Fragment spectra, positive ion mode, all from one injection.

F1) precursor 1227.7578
strong (>30%): 204.0851 [C8H14NO5+] 366.1394 [C14H24NO10+]
medium (5-30%): 138.0542 [C7H8NO2+] 168.0688 169.0648 [C12H9O+] 282.2542 303.1596 [C18H23O4+] 319.8084 324.1851 330.1174 [C14H20NO8+] 353.1249 366.1926 [C19H28NO6+] 367.1468 [C29H19+] 368.1500 380.0320 466.3196 482.2762 [C25H40NO8+] 496.3391 496.4352 [C30H58NO4+] 502.2987 [C25H44NO9+] 520.5073 523.3669 528.2466 534.3130 560.3063 595.7109 682.5540 683.5524 701.6108 711.5707 [C37H79N2O10+] 726.4792 [C39H68NO11+] 753.5563 760.5926 [C42H82NO10+] 845.6287 1216.5651 1225.0385
Interpretation: Ion C60H111N2O23+, likely [M+H]+ of C60H110N2O23; structure open. RT = 6.9 min.
Candidates for C60H110N2O23 [M+H]+, with the chance of each: Gb4Cer d18:1/16:0, CCCCCCCCCCCCCC=CC(O)C(COC1OC(CO)C(OC2OC(CO)C(OC3OC(CO)C(O)C(OC4OC(CO)C(O)C(O)C4NC(C)=O)C3O)C(O)C2O)C(O)C1O)NC(=O)CCCCCCCCCCCCCCC: 14% | GA1 d18:1/16:0, CCCCCCCCCCCCCC=CC(O)C(COC1OC(CO)C(OC2OC(CO)C(OC3OC(CO)C(O)C(OC4OC(CO)C(O)C(O)C4O)C3NC(C)=O)C(O)C2O)C(O)C1O)NC(=O)CCCCCCCCCCCCCCC: 10% | GA1 d20:0/14:1, CCCCC=CCCCCCCCC(=O)NC(COC1OC(CO)C(OC2OC(CO)C(OC3OC(CO)C(O)C(OC4OC(CO)C(O)C(O)C4O)C3NC(C)=O)C(O)C2O)C(O)C1O)C(O)CCCCCCCCCCCCCCCCC: 6% | GA1 d18:0/28:5, CCCCCCC=CCCCCCCCC(=O)NC(COC1OC(CO)C(OC2OC(CO)C(OC3OC(CO)C(O)C(OC4OC(CO)C(O)C(O)C4O)C3NC(C)=O)C(O)C2O)C(O)C1O)C(O)CCCCCCCCCCCCCCC: 6% | GA1 d18:0/32:6, CCCCCCCCCC=CCCCCC(=O)NC(COC1OC(CO)C(OC2OC(CO)C(OC3OC(CO)C(O)C(OC4OC(CO)C(O)C(O)C4O)C3NC(C)=O)C(O)C2O)C(O)C1O)C(O)CCCCCCCCCCCCCCC: 5% | something else: 59%

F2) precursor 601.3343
strong (>30%): 341.3050 [C21H41O3+] 342.3080
medium (5-30%): 95.0831 97.1004 [C7H13+] 98.9821 106.0312 109.0998 115.0859 123.1181 144.0715 173.0267 173.1313 [C13H17+] 228.9486 248.2646 267.2684 [C18H35O+] 270.1862 288.0375 301.1371 305.1631 305.2030 310.2050 317.0661 321.1979 322.2657 323.2799 327.1874 333.1942 339.1825 340.2927 341.2541 343.3109 415.1583 422.4263 426.3206 518.3561 565.3715
Interpretation: Tentatively the lipid LPI 18:0 (C27H53O12P, [M+H]+). This scan alone may not settle the call. RT = 7.1 min

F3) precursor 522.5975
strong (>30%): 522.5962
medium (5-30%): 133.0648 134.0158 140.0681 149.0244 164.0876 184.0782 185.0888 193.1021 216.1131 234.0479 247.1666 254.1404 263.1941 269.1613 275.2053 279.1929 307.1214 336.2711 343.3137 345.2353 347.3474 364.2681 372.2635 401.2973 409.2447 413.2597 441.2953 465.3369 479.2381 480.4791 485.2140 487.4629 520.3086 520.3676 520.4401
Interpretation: Best ion formula, uncertain: C36H76N+. RT = 8.0 min

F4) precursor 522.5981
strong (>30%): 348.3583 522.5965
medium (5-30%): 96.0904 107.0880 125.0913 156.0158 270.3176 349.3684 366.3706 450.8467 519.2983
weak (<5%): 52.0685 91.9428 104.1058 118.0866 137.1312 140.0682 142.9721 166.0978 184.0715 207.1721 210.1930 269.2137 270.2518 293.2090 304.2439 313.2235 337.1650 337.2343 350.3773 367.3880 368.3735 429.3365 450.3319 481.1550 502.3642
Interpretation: Best ion formula, uncertain: C36H76N+. RT = 8.4 min

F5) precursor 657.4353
strong (>30%): 267.1224 [C14H19O5+] 323.1865 [C18H27O5+]
medium (5-30%): 96.0476 138.0526 144.0658 147.0847 149.0585 [C9H9O2+] 157.1252 168.0692 204.0879 235.1045 259.1678 [C17H23O2+] 264.2678 268.1291 [C14H20O5+•] 298.3164 301.1543 323.2410 [C16H35O6+] 324.1919 332.1505 342.3386 357.2460 358.2461 373.2344 [C23H33O4+] 415.1752 [C23H27O7+] 416.1775 433.1865 [C23H29O8+] 437.2088 471.2366 [C27H35O7+] 471.4549 489.2523 502.5004 520.5101 527.3026 [C31H43O7+] 527.4476 [C35H59O3+] 528.3091 [C31H44O7+•] 583.3507
Interpretation: Best ion formula, uncertain: C39H61O8+. This scan alone may not settle the call. RT = 8.5 min.
Candidates for C39H60O8 [M+H]+, with the chance of each: CC(C)(C)c1cc(CCC(=O)OCC(CO)(CO)COC(=O)CCc2cc(C(C)(C)C)c(O)c(C(C)(C)C)c2)cc(C(C)(C)C)c1O: 28% | CC(C)(C)c1cc(CCC(=O)OCC(C)(COC(=O)CCc2cc(C(C)(C)C)c(O)c(C(C)(C)C)c2)C(O)O)cc(C(C)(C)C)c1O: 8% | something else: 64%

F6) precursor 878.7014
strong (>30%): 184.0742
medium (5-30%): 185.0810 [C9H13O4+] 466.5312 [C32H68N+] 522.5960 [C36H76N+] 876.6841 878.6962 [C52H97NO7P+ (precursor)]
weak (<5%): 57.9266 86.0921 111.0576 146.9814 150.8553 263.2401 266.2642 323.1345 374.1662 393.3108 398.2462 416.1553 430.2218 479.2396 498.3606 506.3758 510.3647 511.2498 575.4952 605.5505 611.5799 691.6387 786.5901 788.6041 789.6259 816.6096 817.6027 819.6221 873.8604 874.6774
Interpretation: Likely the lipid PC O-44:5 (C52H96NO7P, [M+H]+). RT = 8.9 min

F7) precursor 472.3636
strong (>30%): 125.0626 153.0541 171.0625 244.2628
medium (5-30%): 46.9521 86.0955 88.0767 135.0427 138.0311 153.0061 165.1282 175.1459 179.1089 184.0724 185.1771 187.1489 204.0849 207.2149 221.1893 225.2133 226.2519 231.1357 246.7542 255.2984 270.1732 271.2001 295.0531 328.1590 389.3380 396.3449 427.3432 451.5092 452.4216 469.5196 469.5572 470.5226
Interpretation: Best ion formula, uncertain: C26H50NO6+. RT = 9.7 min

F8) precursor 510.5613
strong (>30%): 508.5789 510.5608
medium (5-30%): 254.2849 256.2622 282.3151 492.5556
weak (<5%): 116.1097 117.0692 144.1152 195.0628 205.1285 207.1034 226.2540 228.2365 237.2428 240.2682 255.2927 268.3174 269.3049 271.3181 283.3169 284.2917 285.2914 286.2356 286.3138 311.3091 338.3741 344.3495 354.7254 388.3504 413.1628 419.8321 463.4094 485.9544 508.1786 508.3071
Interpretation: The ion is C34H72NO+. This scan alone may not settle the call. RT = 9.8 min

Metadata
Species named by the depositors: Pseudomonas aeruginosa group
Instrument: maXis
Study design: Sputum samples from people with cystic fibrosis, healthy controls and a control group were grown in artificial media mimicking the CF lung at different pH values. The design tests how medium pH affects the metabolome of the resulting cultures. Raw sputum samples are also included.
Material: sputum (uncultured)
Health: cystic fibrosis
Study: WinCF pH Experiments
Keywords: cystic fibrosis
